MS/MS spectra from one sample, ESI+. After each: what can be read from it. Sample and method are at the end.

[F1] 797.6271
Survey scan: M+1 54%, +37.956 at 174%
88.865,1
89.060,1
95.086,1 [C7H11+]
97.101,1 [C7H13+]
108.864,1
109.101,2 [C8H13+]
121.101,1 [C9H13+]
125.026,1
133.086,1
175.096,1 [C8H15O4+]
185.902,1
195.099,3 [C9H16NaO3+]
244.940,1
389.806,1
395.048,1
406.261,1
476.094,2
493.390,4 [C30H53O5+]
515.372,11
603.534,2
762.642,1
797.628,100 [precursor]
-> Likely formula C48H86O7 ([M+Na]+, ion C48H86NaO7+). Class: Glycerolipids. A better scan would help confirm this. Confidence 0.87. Retention time: 9.5 min. CE 35.

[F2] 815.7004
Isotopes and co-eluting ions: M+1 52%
125.000,8 [C2H6O4P+]
184.073,100 [C5H15NO4P+]
815.702,3 [precursor]
-> Likely formula C47H95N2O6P ([M+H]+, ion C47H96N2O6P+). Confidence 0.88. Retention time: 9.6 min. CE 35.

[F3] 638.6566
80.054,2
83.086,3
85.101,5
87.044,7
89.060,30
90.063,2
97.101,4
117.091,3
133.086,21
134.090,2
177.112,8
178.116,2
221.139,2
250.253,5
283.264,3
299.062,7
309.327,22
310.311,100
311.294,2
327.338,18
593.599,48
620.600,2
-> Precursor loses C2H7N to 593.599. Small ions: 89.060 C4H9O2+, 87.044 C4H7O2+. Often a marker: 89.060 (polyethylene glycol unit); isomers are possible. Formula: undetermined. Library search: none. The spectrum may be mixed. Retention time: 9.6 min. CE 35.

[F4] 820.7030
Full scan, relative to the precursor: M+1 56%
89.060,93
102.044,17
133.086,100
163.195,26
177.112,51
265.165,30 [C12H25O6+]
283.264,31 [C18H35O2+]
308.244,29
384.771,29
496.318,32
503.409,36 [C32H55O4+]
549.733,32
635.383,34
785.665,33 [C50H89O6+ loss of H2O + NH3]
803.570,44
-> Ion formula probably C50H94NO7+. Retention time: 9.6 min. CE 35.

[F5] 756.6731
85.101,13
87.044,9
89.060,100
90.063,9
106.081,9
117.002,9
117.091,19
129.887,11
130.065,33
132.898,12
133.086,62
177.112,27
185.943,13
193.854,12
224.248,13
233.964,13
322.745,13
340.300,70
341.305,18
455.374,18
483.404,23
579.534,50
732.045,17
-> Small ions: 130.065 C9H8N+, 117.091 C6H13O2+, 89.060 C4H9O2+, 87.044 C4H7O2+, 85.101 C6H13+. Often a marker: 130.065 (indole methylene), 89.060 (polyethylene glycol unit); isomers are possible. Formula: undetermined. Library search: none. The spectrum may be mixed. Retention time: 9.6 min. CE 35.

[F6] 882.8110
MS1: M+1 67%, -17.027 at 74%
93.070,4
95.085,10 [C7H11+]
95.952,2
97.101,9 [C7H13+]
103.907,2
109.101,7 [C8H13+]
111.117,4
115.075,3
119.137,2
121.101,11 [C9H13+]
123.117,4 [C9H15+]
129.091,3
135.117,10 [C10H15+]
136.013,2
139.112,6 [C9H15O+]
143.107,3
149.132,8 [C11H17+]
153.128,4 [C10H17O+]
163.148,7 [C12H19+]
167.143,6 [C11H19O+]
171.137,3
177.164,4
181.158,4 [C12H21O+]
191.179,3
213.186,5
223.206,3
247.242,29 [C18H31+]
248.157,3
263.908,3
265.253,100 [C18H33O+]
283.263,100 [C18H35O2+]
318.312,4
445.719,3
529.499,46
547.509,29
-> Likely formula C54H104O7 ([M+NH4]+, ion C54H108NO7+). Confidence 0.71. Retention time: 9.6 min. CE 35.
Candidates for C54H104O7 [M+NH4]+, with the chance of each: CCCCCCC(O)CCCCCCCCCCC(=O)OC(CCCCCC)CCCCCCCCCCC(=O)OC(CCCCCC)CCCCCCCCCCC(=O)O, p=0.33; not listed, p=0.67

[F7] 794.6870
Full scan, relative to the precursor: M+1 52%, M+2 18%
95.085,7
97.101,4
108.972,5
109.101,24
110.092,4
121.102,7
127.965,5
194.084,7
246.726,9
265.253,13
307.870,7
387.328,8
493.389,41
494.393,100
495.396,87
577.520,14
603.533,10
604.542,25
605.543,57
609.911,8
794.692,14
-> Ion formula probably C48H92NO7+. Retention time: 9.5 min. CE 35.

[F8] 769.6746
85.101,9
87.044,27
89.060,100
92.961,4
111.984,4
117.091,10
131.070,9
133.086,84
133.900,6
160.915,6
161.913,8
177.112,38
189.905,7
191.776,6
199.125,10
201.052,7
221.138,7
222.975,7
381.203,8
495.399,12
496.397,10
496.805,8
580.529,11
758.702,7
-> Small ions: 131.070 C6H11O3+, 117.091 C6H13O2+, 89.060 C4H9O2+, 87.044 C4H7O2+, 85.101 C6H13+. Often a marker: 89.060 (polyethylene glycol unit); isomers are possible. Formula: undetermined. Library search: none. The spectrum may be mixed. Retention time: 9.5 min. CE 35.

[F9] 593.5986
81.070,7 [C6H9+]
83.085,16 [C6H11+]
85.101,11 [C6H13+]
87.044,19 [C4H7O2+]
89.060,93
95.086,10 [C7H11+]
97.101,9 [C7H13+]
107.070,5
109.101,7 [C8H13+]
111.117,6 [C8H15+]
117.091,6 [C6H13O2+]
121.101,7 [C9H13+]
131.070,4
133.086,54
134.842,5
135.117,9 [C10H15+]
137.132,7 [C10H17+]
141.142,5
163.148,5 [C12H19+]
177.112,25
199.125,10
211.208,5
221.139,9
230.009,5
265.253,21 [C18H33O+]
275.274,8 [C20H35+]
293.284,18 [C20H37O+]
309.327,25 [C20H41N2+]
310.311,100 [C20H40NO+]
327.338,21 [C20H43N2O+]
352.673,6
369.192,5
509.081,5
541.569,5
557.530,11
593.598,27 [precursor]
-> [M+H]+ of C38H76N2O2; a weak lead is CCCCCCCCCCCCCCCCCC(=O)NCCNC(=O)CCCCCCCCCCCCCCCCC or something close to it. Confidence 0.60. The spectrum may be mixed. Retention time: 9.6 min. CE 35.
Candidates for C38H76N2O2 [M+H]+, with the chance of each: CCCCCCCCCCCCCCCCCC(=O)NCCNC(=O)CCCCCCCCCCCCCCCCC, p=0.60; not listed, p=0.40

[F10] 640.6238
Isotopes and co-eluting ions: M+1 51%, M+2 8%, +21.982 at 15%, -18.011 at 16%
81.070,2
83.085,2
85.101,4
89.060,10
95.085,3
133.086,4
177.112,3
264.268,17 [C18H34N+]
265.253,4
270.280,3
282.279,25 [C18H36NO+]
300.290,14 [C18H38NO2+]
310.310,5 [C20H40NO+]
311.314,4
318.300,7 [C18H40NO3+]
340.358,9 [C22H46NO+]
371.228,2
604.603,12 [C40H78NO2+ loss of 2 H2O]
622.613,100 [C40H80NO3+ loss of H2O]
623.508,3
640.624,36 [precursor]
-> Probably Cer 40:0;O3, C40H81NO4, as [M+H]+. Confidence 0.74. Retention time: 9.6 min. CE 35.

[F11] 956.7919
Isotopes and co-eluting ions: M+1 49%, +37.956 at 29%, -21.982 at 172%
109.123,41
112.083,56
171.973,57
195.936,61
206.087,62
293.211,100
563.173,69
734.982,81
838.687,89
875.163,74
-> Ion formula probably C59H106NO8+. A better scan would help confirm this. Much of the strong signal is not assigned to this ion. Retention time: 9.6 min. CE 35.

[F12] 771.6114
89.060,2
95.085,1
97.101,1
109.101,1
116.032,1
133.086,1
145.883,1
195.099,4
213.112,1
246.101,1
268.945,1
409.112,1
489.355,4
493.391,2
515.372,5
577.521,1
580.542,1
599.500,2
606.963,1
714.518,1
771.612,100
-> Small ions: 109.101 C8H13+, 97.101 C7H13+, 95.085 C7H11+, 89.060 C4H9O2+. Often a marker: 89.060 (polyethylene glycol unit); isomers are possible. Formula: undetermined. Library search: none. Retention time: 9.5 min. CE 35.

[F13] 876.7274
94.094,5
95.085,5 [C7H11+]
117.091,10 [C6H13O2+]
133.086,29
168.091,9
177.113,15
200.088,9
221.139,10
246.143,10
261.129,9
273.927,10
293.211,100 [C18H29O3+]
299.303,10
311.294,12 [C20H39O2+]
406.680,9
411.898,11
486.049,10
532.853,13
549.489,66 [C35H65O4+]
577.447,32 [C35H61O6+]
603.462,42 [C37H63O6+]
605.475,20
631.496,25
859.634,18
-> Ion formula probably C53H98NO8+. The spectrum may be mixed. Retention time: 9.5 min. CE 35.

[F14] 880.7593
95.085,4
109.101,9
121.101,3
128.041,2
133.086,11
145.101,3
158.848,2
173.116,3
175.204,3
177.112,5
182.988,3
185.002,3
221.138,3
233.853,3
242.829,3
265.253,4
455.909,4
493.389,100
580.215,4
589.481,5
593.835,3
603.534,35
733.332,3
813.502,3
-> Small ions: 109.101 C8H13+. Formula: undetermined. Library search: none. The spectrum may be mixed. Retention time: 9.5 min. CE 35.

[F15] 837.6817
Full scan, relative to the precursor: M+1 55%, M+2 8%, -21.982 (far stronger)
93.075,2
93.078,2
146.982,11 [C2H5NaO4P+]
264.269,2
392.389,2
614.625,3 [C42H80NO+]
654.616,63
778.609,75 [C44H86NNaO6P+ loss of C3H9N]
837.681,100 [precursor]
-> Probably SM 42:1;O2, C47H95N2O6P, as [M+Na]+. Confidence 0.82. Retention time: 9.6 min. CE 35.

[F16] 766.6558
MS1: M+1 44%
95.085,7 [C7H11+]
109.101,19 [C8H13+]
121.101,3
135.117,3
155.107,2
173.117,5 [C9H17O3+]
265.253,4
465.358,3
467.374,63 [C28H51O5+]
493.390,100 [C30H53O5+]
577.519,65 [C37H69O4+]
-> Ion formula probably C46H88NO7+. Retention time: 9.5 min. CE 35.

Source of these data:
Source: Homo sapiens
MS platform: Obitrap ID-X Tribrid
Sample metadata: method: reversed-phase C18, positive ESI, lipidomics; decomposition stage: Skeletonised; clinical group: deceased body donor; material: tibial bone; time: 834 days post-mortem
Title: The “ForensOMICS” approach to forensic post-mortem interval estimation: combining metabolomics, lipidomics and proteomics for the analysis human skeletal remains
